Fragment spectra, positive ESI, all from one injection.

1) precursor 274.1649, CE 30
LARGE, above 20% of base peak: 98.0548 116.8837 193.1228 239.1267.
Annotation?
Tentative composition C13H24NO5+. This scan alone may not settle the call. Estimated probability 0.80. Eluted at 842 s.
Assigned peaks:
- 193.1228 C12H17O2+ loss of CH7NO3
- 239.1267 C13H19O4+ loss of H2O + NH3

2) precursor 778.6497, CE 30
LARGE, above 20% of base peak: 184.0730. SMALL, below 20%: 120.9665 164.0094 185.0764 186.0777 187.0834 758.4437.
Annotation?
Tentatively the lipid PC O-35:1 (C43H86NO7P, [M+NH4]+). The selected precursor is its M+1 isotope peak. Estimated probability 0.67. Eluted at 845 s.

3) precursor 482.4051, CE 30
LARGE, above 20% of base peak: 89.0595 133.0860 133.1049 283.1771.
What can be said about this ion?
Likely formula C25H52O7 ([M+NH4]+, ion C25H56NO7+). This scan alone may not settle the call. Estimated probability 0.87. Eluted at 842 s.
Structure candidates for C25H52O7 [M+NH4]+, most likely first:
- CCCCCCCCCCCCCOCCOCCOCCOCCOCCOCCO 25%
- CCCCCCCCCCCC(C)OCCOCCOCCOCCOCCOCCO (in silico) 5%
- something else 70%

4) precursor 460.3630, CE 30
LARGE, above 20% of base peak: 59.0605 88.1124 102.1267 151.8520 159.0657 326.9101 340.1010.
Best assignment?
The ion is C25H50NO6+. This scan alone may not settle the call. Some main peaks are unassigned, so the spectrum may be mixed. The spectrum may be mixed. Eluted at 840 s.

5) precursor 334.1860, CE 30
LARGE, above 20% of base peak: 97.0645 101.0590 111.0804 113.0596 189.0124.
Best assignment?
Tentative composition C15H28NO7+. This scan alone may not settle the call. Estimated probability 0.89. Eluted at 841 s.
Assigned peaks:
- 97.0645 C6H9O+
- 101.0590 C5H9O2+
- 111.0804 C7H11O+
- 113.0596 C6H9O2+

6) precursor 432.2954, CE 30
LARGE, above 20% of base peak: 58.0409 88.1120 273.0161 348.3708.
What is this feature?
Tentative composition C22H42NO7+. This scan alone may not settle the call. Estimated probability 0.71. The spectrum may be mixed. Eluted at 840 s.
Assigned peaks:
- 88.1120 C5H14N+

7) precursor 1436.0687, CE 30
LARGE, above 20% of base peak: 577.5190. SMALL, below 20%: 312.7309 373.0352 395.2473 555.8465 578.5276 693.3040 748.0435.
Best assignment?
Tentative composition C78H153N2O16P2+. This ion alone may not settle the call. Some main peaks are unassigned, so the spectrum may be mixed. Eluted at 839 s.

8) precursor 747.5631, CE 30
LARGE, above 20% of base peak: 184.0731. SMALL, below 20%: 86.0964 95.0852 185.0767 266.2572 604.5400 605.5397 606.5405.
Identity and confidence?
Tentative composition C40H80N2O8P+. This ion alone may not settle the call. Estimated probability 0.83. Eluted at 841 s.
Assigned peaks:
- 184.0731 C5H15NO4P+

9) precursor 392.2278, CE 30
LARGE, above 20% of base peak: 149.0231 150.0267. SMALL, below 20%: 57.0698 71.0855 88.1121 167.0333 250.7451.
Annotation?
Tentative composition C18H34NO8+. The call may need more than this one scan. Estimated probability 0.73. The spectrum may be mixed. Eluted at 839 s.
Assigned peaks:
- 57.0698 C4H9+
- 71.0855 C5H11+
- 149.0231 C8H5O3+
- 167.0333 C8H7O4+

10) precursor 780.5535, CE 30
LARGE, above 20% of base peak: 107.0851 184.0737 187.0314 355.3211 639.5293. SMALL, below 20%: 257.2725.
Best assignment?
The ion is C44H79NO8P+. Eluted at 842 s.

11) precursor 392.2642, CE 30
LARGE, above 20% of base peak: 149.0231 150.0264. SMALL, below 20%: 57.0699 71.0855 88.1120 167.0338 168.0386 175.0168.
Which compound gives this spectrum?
Low-mass fragments fit 88.1120 C5H14N+, 71.0855 C5H11+, 57.0699 C4H9+. The spectrum may be mixed. Eluted at 844 s.

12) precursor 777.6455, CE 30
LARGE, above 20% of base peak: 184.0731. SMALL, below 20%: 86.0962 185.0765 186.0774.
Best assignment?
Likely the lipid PC O-35:1 (C43H86NO7P, [M+NH4]+). Estimated probability 0.72. The spectrum may be mixed. Eluted at 843 s.
Assigned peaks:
- 184.0731 C5H15NO4P+

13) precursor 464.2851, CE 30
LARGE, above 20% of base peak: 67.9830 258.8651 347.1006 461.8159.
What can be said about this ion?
Tentative composition C22H42NO9+. This ion alone may not settle the call. Some main peaks are unassigned, so the spectrum may be mixed. Eluted at 840 s.

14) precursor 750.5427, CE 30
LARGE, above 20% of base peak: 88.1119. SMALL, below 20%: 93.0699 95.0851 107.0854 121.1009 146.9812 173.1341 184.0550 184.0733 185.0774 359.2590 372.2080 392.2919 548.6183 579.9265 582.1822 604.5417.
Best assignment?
Tentative composition C43H77NO7P+. Estimated probability 0.61. The spectrum may be mixed. Eluted at 845 s.
Assigned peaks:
- 88.1119 C5H14N+
- 95.0851 C7H11+
- 184.0733 C5H15NO4P+
- 392.2919 C20H43NO4P+

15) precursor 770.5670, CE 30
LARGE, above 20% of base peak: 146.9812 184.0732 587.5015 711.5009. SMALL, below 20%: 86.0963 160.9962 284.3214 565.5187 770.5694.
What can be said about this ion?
Likely formula C43H80NO8P ([M+H]+, ion C43H81NO8P+). This scan alone may not settle the call. Estimated probability 0.86. Eluted at 840 s.
Assigned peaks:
- 86.0963 C5H12N+
- 184.0732 C5H15NO4P+
- 565.5187 C36H69O4+
- 587.5015 C38H67O4+ loss of C5H14NO4P
- 770.5694 C43H81NO8P+ (precursor)

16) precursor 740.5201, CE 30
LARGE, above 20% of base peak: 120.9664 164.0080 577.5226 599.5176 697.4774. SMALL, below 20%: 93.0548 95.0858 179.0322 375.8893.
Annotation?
Likely formula C39H76NO8P ([M+Na]+, ion C39H76NNaO8P+). Estimated probability 0.80. Eluted at 844 s.
Assigned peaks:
- 93.0548 C3H9O3+
- 95.0858 C7H11+
- 164.0080 C2H8NNaO4P+
- 697.4774 C37H71NaO8P+ loss of C2H5N

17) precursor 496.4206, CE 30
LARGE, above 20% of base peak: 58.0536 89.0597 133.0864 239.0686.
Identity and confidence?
Likely formula C26H54O7 ([M+NH4]+, ion C26H58NO7+). This scan alone may not settle the call. Estimated probability 0.90. Eluted at 844 s.
Structure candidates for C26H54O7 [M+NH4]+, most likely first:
- 3,6,9,12,15,18-Hexaoxadotriacontan-1-ol, CCCCCCCCCCCCCCOCCOCCOCCOCCOCCOCCO 34%
- something else 66%

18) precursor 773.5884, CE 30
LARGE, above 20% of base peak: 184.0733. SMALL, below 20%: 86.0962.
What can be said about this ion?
[M+H]+ of C43H82NO8P; probably PE-NMe2(18:0/18:2(9Z,12Z)), CCCCCC=CCC=CCCCCCCCC(=O)OC(COC(=O)CCCCCCCCCCCCCCCCC)COP(=O)(O)OCCN(C)C or a near isomer. Class: Glycerophospholipids. The selected precursor is its M+1 isotope peak. Estimated probability 0.81. Eluted at 843 s.

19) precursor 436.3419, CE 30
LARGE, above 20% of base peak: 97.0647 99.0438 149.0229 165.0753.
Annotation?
Tentative composition C26H46NO4+. Estimated probability 0.64. Eluted at 844 s.
Assigned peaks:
- 97.0647 C6H9O+
- 99.0438 C5H7O2+
- 149.0229 C8H5O3+

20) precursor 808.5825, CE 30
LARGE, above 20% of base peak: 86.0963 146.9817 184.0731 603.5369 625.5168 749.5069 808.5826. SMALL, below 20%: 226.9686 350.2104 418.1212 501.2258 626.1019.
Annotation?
Likely formula C44H84NO8P ([M+Na]+, ion C44H84NNaO8P+). Estimated probability 0.71. Eluted at 839 s.
Assigned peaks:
- 86.0963 C5H12N+
- 146.9817 C2H5NaO4P+
- 350.2104 C23H28NO2+
- 603.5369 C42H69NO+•
- 749.5069 C41H75NaO8P+ loss of C3H9N
- 808.5826 C44H84NNaO8P+ (precursor)

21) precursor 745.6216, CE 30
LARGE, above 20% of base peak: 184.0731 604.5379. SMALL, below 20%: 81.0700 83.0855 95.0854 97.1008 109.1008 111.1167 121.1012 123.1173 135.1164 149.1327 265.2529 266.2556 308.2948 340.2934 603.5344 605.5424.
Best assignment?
Tentative composition C42H86N2O6P+. The spectrum may be mixed. Eluted at 845 s.

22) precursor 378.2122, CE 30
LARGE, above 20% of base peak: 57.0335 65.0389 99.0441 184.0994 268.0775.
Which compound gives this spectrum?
Likely formula C17H28O8 ([M+NH4]+, ion C17H32NO8+). This scan alone may not settle the call. Estimated probability 0.86. Eluted at 841 s.
Assigned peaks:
- 57.0335 C3H5O+
- 65.0389 C5H5+
- 99.0441 C5H7O2+
Structure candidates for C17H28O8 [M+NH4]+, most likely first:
- C(OCC(COCC1CO1)(COCC1CO1)COCC1CO1)C1CO1 34%
- CCC(=O)OCC(COC(=O)CC)(COC(=O)CC)COC(=O)CC 5%
- something else 61%

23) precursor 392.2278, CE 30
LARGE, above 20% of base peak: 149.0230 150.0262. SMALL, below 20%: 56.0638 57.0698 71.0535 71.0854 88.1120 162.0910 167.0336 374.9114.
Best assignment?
Tentative composition C18H34NO8+. The call may need more than this one scan. Estimated probability 0.73. The spectrum may be mixed. Eluted at 846 s.
Assigned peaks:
- 57.0698 C4H9+
- 71.0854 C5H11+
- 149.0230 C8H5O3+
- 162.0910 C10H12NO+
- 167.0336 C8H7O4+

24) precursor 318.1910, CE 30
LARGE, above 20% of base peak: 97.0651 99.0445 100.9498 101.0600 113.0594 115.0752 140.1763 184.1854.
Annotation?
Tentative composition C15H28NO6+. Estimated probability 0.87. Eluted at 841 s.
Assigned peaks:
- 97.0651 C6H9O+
- 99.0445 C5H7O2+
- 101.0600 C5H9O2+
- 113.0594 C6H9O2+
- 115.0752 C6H11O2+

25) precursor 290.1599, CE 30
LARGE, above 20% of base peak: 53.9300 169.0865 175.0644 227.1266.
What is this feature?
Tentative composition C13H24NO6+. This scan alone may not settle the call. Estimated probability 0.88. Eluted at 842 s.
Assigned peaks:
- 169.0865 C9H13O3+ loss of C4H11NO3
- 227.1266 C12H19O4+ loss of CH5NO2

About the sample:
Mass spectrometer: Thermo Orbitrap ID-X Tribrid
Method: positive mode lipidomics, C18
Run type: pooled QC
Run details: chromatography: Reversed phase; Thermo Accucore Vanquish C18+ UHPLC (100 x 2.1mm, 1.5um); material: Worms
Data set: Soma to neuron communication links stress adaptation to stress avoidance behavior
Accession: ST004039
